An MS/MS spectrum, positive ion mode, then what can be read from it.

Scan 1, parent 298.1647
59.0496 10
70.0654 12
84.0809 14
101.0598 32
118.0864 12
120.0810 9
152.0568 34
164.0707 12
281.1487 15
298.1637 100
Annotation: By mass alone: 118.0864 C5H12NO2+, 101.0598 C5H9O2+, 84.0809 C5H10N+. Often a marker: 84.0809 (lysine or pipecolate immonium); isomers are possible. Formula: undetermined. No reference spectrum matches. Retention time: 0.5 min.
